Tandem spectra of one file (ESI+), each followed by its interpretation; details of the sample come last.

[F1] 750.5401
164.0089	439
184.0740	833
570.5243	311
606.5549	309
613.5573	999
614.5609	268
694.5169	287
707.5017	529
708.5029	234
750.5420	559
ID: Not annotated. Observed at 9.3 min.

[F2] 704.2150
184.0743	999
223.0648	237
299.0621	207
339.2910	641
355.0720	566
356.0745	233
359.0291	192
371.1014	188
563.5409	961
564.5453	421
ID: Reads as siloxane background ion. (p = 0.95). Observed at 9.4 min.

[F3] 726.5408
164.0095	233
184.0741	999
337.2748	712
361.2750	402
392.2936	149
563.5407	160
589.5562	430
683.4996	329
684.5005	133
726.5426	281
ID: Ion formula probably C39H78NNaO7P+. (p = 0.63). Observed at 9.9 min.
Peaks: 164.0095 C2H8NNaO4P+; 589.5562 C37H74NaO3+; 683.4996 C37H73NaO7P+ (loss of C2H5N); 726.5426 C39H78NNaO7P+ (precursor)

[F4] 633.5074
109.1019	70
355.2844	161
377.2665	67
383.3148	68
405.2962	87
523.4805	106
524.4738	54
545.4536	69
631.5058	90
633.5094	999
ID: Ion formula probably C37H70NaO6+. Observed at 10.0 min.
Peaks: 109.1019 C8H13+; 377.2665 C21H38NaO4+; 405.2962 C23H42NaO4+; 545.4536 C33H62NaO4+ (loss of C4H8O2); 633.5094 C37H70NaO6+ (precursor)

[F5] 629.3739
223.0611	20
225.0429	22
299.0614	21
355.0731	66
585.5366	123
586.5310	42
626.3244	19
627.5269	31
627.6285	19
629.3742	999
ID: Reads as siloxane background ion. A better scan would help confirm this. (p = 0.93). Observed at 10.4 min.

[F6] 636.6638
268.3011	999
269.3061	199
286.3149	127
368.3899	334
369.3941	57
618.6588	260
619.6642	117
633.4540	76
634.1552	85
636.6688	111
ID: Candidate ion formulas, none certain: C42H86NO2+, score 0.60. Assuming C42H86NO2+: assigned ions: 618.6588 C42H84NO+, 368.3899 C24H50NO+, 268.3011 C18H38N+. Observed at 10.5 min.

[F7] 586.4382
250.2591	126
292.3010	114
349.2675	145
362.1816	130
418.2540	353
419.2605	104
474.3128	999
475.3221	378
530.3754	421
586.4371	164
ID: Ion C36H61NO3P+, likely [M+H]+ of C36H60NO3P; structure open. Class: Benzene and substituted derivatives. (p = 0.80). Observed at 10.5 min.
Ranked candidates for C36H60NO3P [M+H]+: CCCCN(CCCC)P(=O)(Oc1ccc(C(C)(C)C)cc1C(C)(C)C)Oc1ccc(C(C)(C)C)cc1C(C)(C)C (in silico) 0.11; CC(C)(C)c1cc(C(C)(C)C)c(OP(N)(=O)Oc2c(C(C)(C)C)cc(C(C)(C)C)cc2C(C)(C)C)c(C(C)(C)C)c1 (in silico) 0.03; not listed 0.86
Peaks: 292.3010 C20H38N+; 418.2540 C24H37NO3P+; 419.2605 C24H38NO3P+•; 474.3128 C28H45NO3P+; 475.3221 C28H46NO3P+•; 530.3754 C32H53NO3P+ (loss of C4H8); 586.4371 C36H61NO3P+ (precursor)

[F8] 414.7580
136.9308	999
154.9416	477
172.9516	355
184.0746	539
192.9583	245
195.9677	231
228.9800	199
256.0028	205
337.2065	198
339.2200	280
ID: No confident match or formula. Observed at 12.3 min.

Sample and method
Source: Homo sapiens
Mass spectrometer: maXis
Study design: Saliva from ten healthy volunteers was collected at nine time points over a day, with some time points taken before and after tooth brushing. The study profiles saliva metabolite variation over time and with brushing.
Extract: methanol
Material: saliva
Time: time point 9
Study: SEED - Saliva Metabolomics
Tags: SEED, Saliva
